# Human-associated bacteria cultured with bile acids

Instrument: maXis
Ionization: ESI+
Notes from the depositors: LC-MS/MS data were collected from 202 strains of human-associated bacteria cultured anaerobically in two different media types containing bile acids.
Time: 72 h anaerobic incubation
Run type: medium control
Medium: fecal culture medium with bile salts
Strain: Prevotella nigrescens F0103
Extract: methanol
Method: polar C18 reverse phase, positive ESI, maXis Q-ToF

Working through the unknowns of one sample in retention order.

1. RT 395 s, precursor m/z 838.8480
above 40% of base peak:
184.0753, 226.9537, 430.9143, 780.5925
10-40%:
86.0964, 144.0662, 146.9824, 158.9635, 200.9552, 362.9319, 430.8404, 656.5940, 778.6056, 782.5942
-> Small ions: 144.0662 C6H10NO3+, 86.0964 C5H12N+.

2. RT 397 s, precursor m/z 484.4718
above 40% of base peak:
228.2329 [C14H30NO+], 283.2630 [C18H35O2+], 484.4752 [precursor]
10-40%:
88.0758 [C4H10NO+], 102.0917 [C5H12NO+], 109.1007 [C8H13+], 200.2029, 229.2370, 255.2328 [C16H31O2+], 256.2642 [C16H34NO+], 284.2630, 284.2946 [C18H38NO+], 311.2903
below 10%:
128.9559
-> Tentative composition C30H62NO3+. Estimated probability 0.84.
Candidates for C30H61NO3 [M+H]+, with the chance of each: CCCCCCCCCCCCCCCC(=O)OCCN(CCO)CCCCCCCCCC (in silico) 0.10 | none of these 0.90

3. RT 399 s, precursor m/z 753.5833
above 40% of base peak:
184.0733, 570.5180
10-40%:
90.9772, 146.9810, 216.9226, 571.5247, 694.5153 [C38H74NNaO6P+], 695.5250, 696.5283 [C38H76NNaO6P+], 751.5197, 753.5795 [precursor]
below 10%:
86.0963 [C5H12N+], 438.1523, 551.5017
-> Tentative composition C41H83N2NaO6P+. This scan alone may not settle the call. Estimated probability 0.64.

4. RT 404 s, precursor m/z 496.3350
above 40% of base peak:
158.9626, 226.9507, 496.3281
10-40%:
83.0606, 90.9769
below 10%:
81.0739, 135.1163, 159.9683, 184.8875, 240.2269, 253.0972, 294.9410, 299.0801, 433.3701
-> Small ions: 135.1163 C10H15+, 83.0606 C4H7N2+.

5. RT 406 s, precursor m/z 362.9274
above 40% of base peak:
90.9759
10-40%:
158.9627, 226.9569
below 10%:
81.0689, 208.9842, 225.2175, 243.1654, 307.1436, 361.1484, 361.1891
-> Reads as inorganic or metal-containing ion. Estimated probability 0.80.

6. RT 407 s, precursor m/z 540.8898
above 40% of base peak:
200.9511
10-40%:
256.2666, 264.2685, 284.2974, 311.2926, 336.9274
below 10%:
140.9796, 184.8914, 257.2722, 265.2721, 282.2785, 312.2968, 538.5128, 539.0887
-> Reads as inorganic or metal-containing ion. This scan alone may not settle the call. Estimated probability 0.72.

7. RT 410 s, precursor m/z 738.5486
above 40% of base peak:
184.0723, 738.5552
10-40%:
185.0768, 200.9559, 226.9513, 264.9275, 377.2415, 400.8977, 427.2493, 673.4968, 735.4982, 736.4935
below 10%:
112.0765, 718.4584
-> Small ions: 112.0765 C6H10NO+.

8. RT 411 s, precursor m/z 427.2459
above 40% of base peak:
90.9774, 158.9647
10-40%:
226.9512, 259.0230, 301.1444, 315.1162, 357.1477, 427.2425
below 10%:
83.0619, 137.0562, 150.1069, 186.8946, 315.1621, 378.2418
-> Tentative composition C24H36NaO5+. This scan alone may not settle the call. Much of the strong signal is not assigned to this ion.
